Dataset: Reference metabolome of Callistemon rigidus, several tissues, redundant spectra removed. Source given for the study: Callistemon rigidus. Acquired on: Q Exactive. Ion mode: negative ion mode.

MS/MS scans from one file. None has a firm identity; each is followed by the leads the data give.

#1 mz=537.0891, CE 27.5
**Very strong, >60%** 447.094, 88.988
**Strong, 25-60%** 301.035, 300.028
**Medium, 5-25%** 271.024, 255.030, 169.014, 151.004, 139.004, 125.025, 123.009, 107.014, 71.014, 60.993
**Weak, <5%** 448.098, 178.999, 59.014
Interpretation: Best ion formula, uncertain: C23H21O15-. Likely class: Flavonoids.
Peaks: 447.094 = C21H19O11-; 301.035 = C15H9O7-; 300.028 = C15H8O7-•; 169.014 = C7H5O5-; 125.025 = C6H5O3-; 88.988 = C2HO4-; 71.014 = C3H3O2-; 60.993 = CHO3-; 59.014 = C2H3O2-

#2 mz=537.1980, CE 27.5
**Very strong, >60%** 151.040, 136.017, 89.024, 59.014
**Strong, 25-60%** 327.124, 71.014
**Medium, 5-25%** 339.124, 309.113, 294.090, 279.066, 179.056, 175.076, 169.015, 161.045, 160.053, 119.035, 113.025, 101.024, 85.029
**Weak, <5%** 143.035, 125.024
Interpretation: [M-H]- of C26H34O12; probably Tanegoside (Not validated), COc1cc(C2OCC(C(OC3OC(CO)C(O)C(O)C3O)c3ccc(O)c(OC)c3)C2CO)ccc1O or a near isomer.
Chance of each structure for C26H34O12 [M-H]-: Tanegoside (Not validated), COc1cc(C2OCC(C(OC3OC(CO)C(O)C(O)C3O)c3ccc(O)c(OC)c3)C2CO)ccc1O, p=0.15; COc1cc(C(O)C2COC(c3ccc(O)c(OC)c3)C2COC2OC(CO)C(O)C(O)C2O)ccc1O, p=0.04; none of these, p=0.81
Peaks: 339.124 = C20H19O5-; 327.124 = C19H19O5-; 309.113 = C19H17O4-; 279.066 = C17H11O4-; 179.056 = C6H11O6-; 175.076 = C11H11O2-; 169.015 = C7H5O5-; 161.045 = C6H9O5-; 151.040 = C8H7O3-; 143.035 = C6H7O4-; 136.017 = C7H4O3-•; 125.024 = C6H5O3-; 119.035 = C4H7O4-; 113.025 = C5H5O3-; 101.024 = C4H5O3-; 89.024 = C3H5O3-; 85.029 = C4H5O2-; 71.014 = C3H3O2-; 59.014 = C2H3O2-

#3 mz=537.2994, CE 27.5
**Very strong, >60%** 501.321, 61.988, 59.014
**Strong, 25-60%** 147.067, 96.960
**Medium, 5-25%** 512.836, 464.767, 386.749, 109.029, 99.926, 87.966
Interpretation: Best ion formula, uncertain: C30H46ClO6-.

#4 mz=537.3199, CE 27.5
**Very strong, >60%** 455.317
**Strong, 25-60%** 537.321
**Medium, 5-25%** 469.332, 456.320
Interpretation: Best ion formula, uncertain: C26H50O9P-.

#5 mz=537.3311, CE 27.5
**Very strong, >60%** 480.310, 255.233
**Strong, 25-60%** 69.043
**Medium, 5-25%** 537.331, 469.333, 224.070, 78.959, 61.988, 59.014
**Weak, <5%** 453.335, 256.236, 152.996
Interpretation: C25H50N2O8P-; most likely C25H51N2O8P as [M-H]-. No structure assigned.
Chance of each structure for C25H51N2O8P [M-H]-: CCCCCCCCCCCCCCCC(=O)OCC(COP(=O)(O)OCCN(C)C)OC(=O)NC (in silico), p=0.15; none of these, p=0.85
Peaks: 537.331 = precursor; 480.310 = C23H47NO7P-; 255.233 = C16H31O2-; 224.070 = C7H15NO5P-; 152.996 = C3H6O5P-; 78.959 = O3P-; 59.014 = C2H3O2-

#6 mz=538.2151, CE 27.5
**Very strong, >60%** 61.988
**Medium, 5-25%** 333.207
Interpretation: Tentative formulas, best first: C22H36NO14- 0.83.

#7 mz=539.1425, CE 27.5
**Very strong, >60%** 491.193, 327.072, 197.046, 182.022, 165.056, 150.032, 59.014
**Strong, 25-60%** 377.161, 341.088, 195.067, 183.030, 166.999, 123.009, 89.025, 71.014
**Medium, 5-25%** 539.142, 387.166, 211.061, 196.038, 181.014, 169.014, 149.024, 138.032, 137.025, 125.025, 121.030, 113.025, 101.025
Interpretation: By mass alone: 125.025 C6H5O3-, 113.025 C5H5O3-, 101.025 C4H5O3-, 89.025 C3H5O3-, 71.014 C3H3O2-, 59.014 C2H3O2-. Commonly read as 113.025 (hexuronic acid or hexose fragment), 89.025 (lactate), though other structures fit. Tentative formulas, best first: C24H27O14- 0.36.

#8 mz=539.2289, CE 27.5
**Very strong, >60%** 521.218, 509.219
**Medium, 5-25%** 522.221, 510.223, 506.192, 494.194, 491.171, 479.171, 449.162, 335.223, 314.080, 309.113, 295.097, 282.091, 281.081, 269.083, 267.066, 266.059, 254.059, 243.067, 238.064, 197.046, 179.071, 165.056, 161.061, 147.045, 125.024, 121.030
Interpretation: [M-H]- of C30H36O9; a weak lead is COc1cc(CC(CO)C(CO)Cc2cc(OC)c3c(c2)C(CO)C(c2ccc(O)c(OC)c2)O3)ccc1O or something close to it.
Chance of each structure for C30H36O9 [M-H]-: COc1cc(CC(CO)C(CO)Cc2cc(OC)c3c(c2)C(CO)C(c2ccc(O)c(OC)c2)O3)ccc1O, p=0.35; none of these, p=0.65
Peaks: 521.218 = C30H33O8-; 509.219 = C29H33O8-; 491.171 = C28H27O8-; 479.171 = C27H27O8-; 449.162 = C26H25O7-; 309.113 = C19H17O4-; 295.097 = C18H15O4-; 281.081 = C17H13O4-; 269.083 = C16H13O4-; 267.066 = C16H11O4-; 243.067 = C14H11O4-; 197.046 = C9H9O5-; 179.071 = C10H11O3-; 165.056 = C9H9O3-; 161.061 = C10H9O2-; 147.045 = C9H7O2-; 125.024 = C6H5O3-; 121.030 = C7H5O2-
